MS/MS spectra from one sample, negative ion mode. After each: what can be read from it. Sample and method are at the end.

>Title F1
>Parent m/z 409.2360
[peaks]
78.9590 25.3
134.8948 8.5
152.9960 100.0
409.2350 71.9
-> Likely the lipid LPA 16:0 (C19H39O7P, [M-H]-). (p = 0.80).

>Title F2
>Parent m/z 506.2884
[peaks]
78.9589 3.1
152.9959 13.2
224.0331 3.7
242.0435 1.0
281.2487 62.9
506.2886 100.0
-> Fragments: 281.2487 C18H33O2-, 152.9959 C3H6O5P-. Ion formula probably C24H45NO8P-. (p = 0.83).
Chance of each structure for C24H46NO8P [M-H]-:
- 8% CCCCCCCCC=CCCCCCCCC(=O)OCC(C)OP(=O)(O)OCC(N)C(=O)O
- 5% CCCCCCCCC=CCCCCCCCC(=O)OCCCOP(=O)(O)OCC(N)C(=O)O
- 3% CCCCCCCCC=CCCCCCCCC(=O)OC(C)COP(=O)(O)OCC(N)C(=O)O
- 84% other

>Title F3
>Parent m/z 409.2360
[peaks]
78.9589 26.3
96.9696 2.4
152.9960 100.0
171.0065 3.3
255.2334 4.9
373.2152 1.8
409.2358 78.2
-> Fragment formulas: 255.2334 C16H31O2-, 152.9960 C3H6O5P-, 78.9589 O3P-. Likely the lipid LPA 16:0 (C19H39O7P, [M-H]-). (p = 0.84).
